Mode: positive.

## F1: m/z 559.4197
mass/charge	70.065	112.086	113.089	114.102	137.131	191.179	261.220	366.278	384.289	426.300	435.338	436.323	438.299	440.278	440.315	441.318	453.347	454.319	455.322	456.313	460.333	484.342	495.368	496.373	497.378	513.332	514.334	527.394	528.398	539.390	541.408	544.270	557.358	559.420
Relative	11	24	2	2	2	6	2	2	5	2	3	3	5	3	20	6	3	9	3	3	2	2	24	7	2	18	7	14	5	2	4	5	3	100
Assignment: Mass differences fit H2O to 541.408, CH4O to 527.394. Fragments with one fitting formula: 70.065 C4H8N+. Possible markers: 70.065 (proline immonium). Retention 8.5 min.

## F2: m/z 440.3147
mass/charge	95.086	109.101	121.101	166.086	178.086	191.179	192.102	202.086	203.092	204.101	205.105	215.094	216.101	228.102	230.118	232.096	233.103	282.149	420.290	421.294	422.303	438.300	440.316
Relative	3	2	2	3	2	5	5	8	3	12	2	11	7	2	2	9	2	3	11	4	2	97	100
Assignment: Fragments: 232.096 C13H14NO3+, 204.101 C12H14NO2+, 202.086 C12H12NO2+. Likely formula C28H41NO3 ([M+H]+, ion C28H42NO3+). Retention 8.5 min.

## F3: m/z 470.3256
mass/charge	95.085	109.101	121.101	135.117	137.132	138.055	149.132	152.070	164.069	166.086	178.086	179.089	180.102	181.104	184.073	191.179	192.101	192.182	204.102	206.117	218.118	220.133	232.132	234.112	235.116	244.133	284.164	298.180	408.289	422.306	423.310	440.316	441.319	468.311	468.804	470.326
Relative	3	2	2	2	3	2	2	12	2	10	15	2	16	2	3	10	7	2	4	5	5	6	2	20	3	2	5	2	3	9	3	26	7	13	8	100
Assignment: Mass differences fit CH2O to 440.316. Fragments: 440.316 C28H42NO3+, 234.112 C13H16NO3+, 180.102 C10H14NO2+. Tentative composition C29H44NO4+. Estimated probability 0.61. Retention 8.5 min.

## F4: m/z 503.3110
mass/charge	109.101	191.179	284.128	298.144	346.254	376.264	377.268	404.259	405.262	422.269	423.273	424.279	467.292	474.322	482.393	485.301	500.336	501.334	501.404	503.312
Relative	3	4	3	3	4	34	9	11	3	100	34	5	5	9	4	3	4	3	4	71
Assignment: Peaks explained: 422.269 C27H36NO3+, 376.264 C26H34NO+. Tentative composition C28H43N2O6+. Estimated probability 0.79. Retention 8.5 min.

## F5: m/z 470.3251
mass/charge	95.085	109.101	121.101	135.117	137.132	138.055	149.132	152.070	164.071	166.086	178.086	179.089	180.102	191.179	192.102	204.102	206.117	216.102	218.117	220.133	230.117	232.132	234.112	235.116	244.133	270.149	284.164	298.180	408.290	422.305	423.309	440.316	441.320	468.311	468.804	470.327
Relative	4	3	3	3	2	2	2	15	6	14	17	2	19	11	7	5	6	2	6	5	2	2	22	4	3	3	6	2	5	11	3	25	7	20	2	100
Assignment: Mass differences fit CH2O to 440.316. Tentative composition C29H44NO4+. Estimated probability 0.61. Retention 8.5 min.

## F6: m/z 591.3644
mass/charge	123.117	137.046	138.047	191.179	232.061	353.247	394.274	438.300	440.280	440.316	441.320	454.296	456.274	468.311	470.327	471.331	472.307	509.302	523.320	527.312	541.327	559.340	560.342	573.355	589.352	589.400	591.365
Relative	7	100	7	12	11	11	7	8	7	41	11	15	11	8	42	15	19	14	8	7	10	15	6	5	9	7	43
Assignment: Mass differences fit CH4O to 559.340. Fragments with one fitting formula: 123.117 C9H15+. Candidate ion formulas, none certain: C32H51N2O8+, score 0.35. Retention 8.6 min.

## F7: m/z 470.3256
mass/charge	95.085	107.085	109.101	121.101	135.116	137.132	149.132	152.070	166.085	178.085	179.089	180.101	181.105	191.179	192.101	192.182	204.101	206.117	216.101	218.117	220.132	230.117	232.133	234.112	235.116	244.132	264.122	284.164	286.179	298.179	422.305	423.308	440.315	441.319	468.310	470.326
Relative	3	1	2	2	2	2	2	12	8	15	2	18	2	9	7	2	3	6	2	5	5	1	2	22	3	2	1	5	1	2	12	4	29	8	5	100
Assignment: Mass differences fit CH2O to 440.315. Peaks explained: 440.315 C28H42NO3+, 422.305 C28H40NO2+, 234.112 C13H16NO3+, 180.101 C10H14NO2+, 178.085 C10H12NO2+, 152.070 C8H10NO2+. Tentative composition C29H44NO4+. Estimated probability 0.61. Retention 8.6 min.

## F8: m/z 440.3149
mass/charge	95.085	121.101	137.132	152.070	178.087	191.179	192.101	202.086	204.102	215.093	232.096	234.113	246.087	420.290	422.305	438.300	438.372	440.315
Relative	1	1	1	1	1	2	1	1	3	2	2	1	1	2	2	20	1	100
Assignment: Main product ions: 422.305 C28H40NO2+, 232.096 C13H14NO3+, 204.102 C12H14NO2+, 202.086 C12H12NO2+. Likely formula C28H41NO3 ([M+H]+, ion C28H42NO3+). Retention 8.6 min.

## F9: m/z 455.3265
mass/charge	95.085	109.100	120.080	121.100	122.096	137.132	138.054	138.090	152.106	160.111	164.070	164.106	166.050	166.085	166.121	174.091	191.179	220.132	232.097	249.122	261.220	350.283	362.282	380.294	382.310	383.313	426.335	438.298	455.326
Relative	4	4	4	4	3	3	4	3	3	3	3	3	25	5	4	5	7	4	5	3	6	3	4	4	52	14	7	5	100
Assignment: Mass differences fit NH3 to 438.298. Candidate ion formulas, none certain: C28H43N2O3+, score 0.87. If right, neutral C28H42N2O3, [M+H]+. Assuming C28H43N2O3+: main product ions: 382.310 C26H40NO+, 261.220 C18H29O+, 166.085 C9H12NO2+, 166.050 C8H8NO3+. Retention 8.6 min.

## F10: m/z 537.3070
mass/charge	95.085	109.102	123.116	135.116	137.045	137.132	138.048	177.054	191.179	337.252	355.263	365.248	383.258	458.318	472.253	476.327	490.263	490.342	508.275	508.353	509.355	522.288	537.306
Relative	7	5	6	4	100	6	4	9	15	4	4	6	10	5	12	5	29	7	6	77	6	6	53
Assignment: Fragments with one fitting formula: 137.132 C10H17+, 109.102 C8H13+. Retention 8.6 min.

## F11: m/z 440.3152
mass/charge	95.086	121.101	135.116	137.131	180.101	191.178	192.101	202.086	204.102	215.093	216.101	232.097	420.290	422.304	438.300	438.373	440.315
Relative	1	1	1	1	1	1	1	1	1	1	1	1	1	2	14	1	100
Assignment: Mass differences fit H2O to 422.304. Assigned ions: 422.304 C28H40NO2+, 232.097 C13H14NO3+, 204.102 C12H14NO2+, 202.086 C12H12NO2+, 192.101 C11H14NO2+, 121.101 C9H13+. Ion formula C28H42NO3+; adduct and structure open. Retention 8.6 min.

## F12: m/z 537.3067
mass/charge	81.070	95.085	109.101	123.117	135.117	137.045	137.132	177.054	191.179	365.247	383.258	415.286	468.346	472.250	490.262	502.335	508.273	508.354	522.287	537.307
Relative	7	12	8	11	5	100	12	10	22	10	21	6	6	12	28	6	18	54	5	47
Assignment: Fragments with one fitting formula: 137.132 C10H17+, 123.117 C9H15+, 95.085 C7H11+. Retention 8.6 min.

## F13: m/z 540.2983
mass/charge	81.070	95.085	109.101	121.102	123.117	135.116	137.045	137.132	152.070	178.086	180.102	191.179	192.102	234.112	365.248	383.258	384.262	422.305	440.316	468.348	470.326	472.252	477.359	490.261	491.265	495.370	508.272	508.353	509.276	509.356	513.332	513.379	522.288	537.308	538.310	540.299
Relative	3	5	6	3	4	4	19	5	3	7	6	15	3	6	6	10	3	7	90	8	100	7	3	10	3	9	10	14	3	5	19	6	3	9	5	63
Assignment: Fragments with one fitting formula: 137.132 C10H17+, 109.101 C8H13+, 95.085 C7H11+. Candidate ion formulas, none certain: C28H46NO7S+, score 0.41. Retention 8.6 min.

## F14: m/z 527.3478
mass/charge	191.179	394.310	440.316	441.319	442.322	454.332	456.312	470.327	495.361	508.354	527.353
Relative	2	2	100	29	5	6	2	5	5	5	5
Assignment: Candidate ion formulas, none certain: C31H47N2O5+, score 0.42. Retention 8.6 min.

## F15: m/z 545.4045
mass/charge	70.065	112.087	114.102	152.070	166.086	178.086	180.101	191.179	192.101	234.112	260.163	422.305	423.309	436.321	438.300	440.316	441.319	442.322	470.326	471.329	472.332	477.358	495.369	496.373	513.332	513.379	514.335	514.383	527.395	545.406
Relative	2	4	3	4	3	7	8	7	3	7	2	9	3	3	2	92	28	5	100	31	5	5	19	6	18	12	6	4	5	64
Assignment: Mass differences fit CH4O to 513.379. Candidate ion formulas, none certain: C31H53N4O4+, score 0.24. Retention 8.7 min.

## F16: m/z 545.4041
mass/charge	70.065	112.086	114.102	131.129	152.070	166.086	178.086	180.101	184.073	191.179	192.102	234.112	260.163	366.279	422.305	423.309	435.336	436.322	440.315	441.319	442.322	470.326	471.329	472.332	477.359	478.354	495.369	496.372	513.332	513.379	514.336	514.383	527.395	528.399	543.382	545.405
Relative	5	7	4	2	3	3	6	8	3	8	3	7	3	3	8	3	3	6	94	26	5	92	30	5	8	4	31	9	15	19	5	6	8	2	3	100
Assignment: Mass differences fit CH4O to 513.379. Candidate ion formulas, none certain: C31H53N4O4+, score 0.17. Retention 8.7 min.

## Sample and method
Sample origin: Hyrtios (sponge)
Preparation in this study: Freeze-dried sponge tissue extracted in dichloromethane-methanol 1:1, resuspended in methanol; C18 reversed-phase UPLC, Bruker ImpactII Qq-TOF, positive ESI, data-dependent MS/MS.
Run details: material: frozen sponge tissue; method: C18 reversed phase, positive ESI, Bruker ImpactII Qq-TOF; setting: Solomon Islands; extract: dichloromethane-methanol (1:1)
Data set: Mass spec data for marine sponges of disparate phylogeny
